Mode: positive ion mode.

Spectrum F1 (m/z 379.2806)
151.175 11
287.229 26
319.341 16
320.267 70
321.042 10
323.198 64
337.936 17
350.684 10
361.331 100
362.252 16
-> The ion is C21H40NaO4+. This ion alone may not settle the call. tR 577 s.

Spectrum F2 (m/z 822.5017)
164.007 9 C4H3N3NaO3+
219.175 19 C15H23O+
325.152 9 C17H22N2NaO3+
368.158 33 C18H23N3NaO4+
386.169 20 C18H25N3NaO5+
586.325 40 C33H45N3NaO5+
587.328 9
604.336 16
766.439 9 C44H61N3NaO7+ loss of C4H8
822.503 100 precursor
-> Ion C48H69N3NaO7+, likely [M+Na]+ of C48H69N3O7; structure open. tR 810 s.
Possible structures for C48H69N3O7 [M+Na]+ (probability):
- CC(C)(C)c1cc(Cn2c(=O)n(Cc3cc(C(C)(C)C)c(O)c(C(C)(C)C)c3)c(=O)n(Cc3cc(C(C)(C)C)c(O)c(C(C)(C)CO)c3)c2=O)cc(C(C)(C)C)c1O (in silico) 7%
- CC(C)(C)c1cc(Cn2c(=O)n(Cc3cc(C(C)(C)C)c(O)c(C(C)(C)C)c3)c(=O)n(C(O)c3cc(C(C)(C)C)c(O)c(C(C)(C)C)c3)c2=O)cc(C(C)(C)C)c1O (in silico) 4%
- CC(C)(C)c1cc(Cn2c(=O)n(Cc3cc(C(C)(C)C)c(O)c(C(C)(C)C)c3)c(=O)n(Cc3cc(C(C)(C)C)c(O)c(C(C)(C)C)c3O)c2=O)cc(C(C)(C)C)c1O (in silico) 4%
- none of these 85%

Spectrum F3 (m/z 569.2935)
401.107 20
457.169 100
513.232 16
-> Losses from the precursor: C4H8 to 513.232. Ranked ion formulas (unconfirmed): C29H45O11+ 0.56; C42H37N2+ 0.11. The first would be C29H44O11 as [M+H]+. Under C29H45O11+: assigned ions: 513.232 C25H37O11+, 457.169 C21H29O11+, 401.107 C17H21O11+. tR 938 s.

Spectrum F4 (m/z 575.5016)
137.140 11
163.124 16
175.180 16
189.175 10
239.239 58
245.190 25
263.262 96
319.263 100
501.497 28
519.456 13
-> The ion is C37H67O4+. tR 1155 s.

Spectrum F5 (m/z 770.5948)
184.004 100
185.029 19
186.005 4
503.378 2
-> Tentative composition C44H83NO7P+. The selected precursor is its M+2 isotope peak. tR 1196 s.

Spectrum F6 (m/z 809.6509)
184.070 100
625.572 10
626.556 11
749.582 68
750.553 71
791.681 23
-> Tentative composition C47H90N2O6P+. tR 1257 s.

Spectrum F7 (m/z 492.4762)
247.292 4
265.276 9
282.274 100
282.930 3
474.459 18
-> Tentative composition C32H62NO2+. Some main peaks are unassigned, so the spectrum may be mixed. tR 1339 s.

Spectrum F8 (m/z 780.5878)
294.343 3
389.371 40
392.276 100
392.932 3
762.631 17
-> The ion is C45H83NO7P+. A better scan would help confirm this. tR 1356 s.

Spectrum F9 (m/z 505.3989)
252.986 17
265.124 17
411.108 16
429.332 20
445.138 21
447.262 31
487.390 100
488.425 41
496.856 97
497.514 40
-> Tentative composition C30H53N2O4+. tR 1737 s.

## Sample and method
Species: Homo sapiens
Sample: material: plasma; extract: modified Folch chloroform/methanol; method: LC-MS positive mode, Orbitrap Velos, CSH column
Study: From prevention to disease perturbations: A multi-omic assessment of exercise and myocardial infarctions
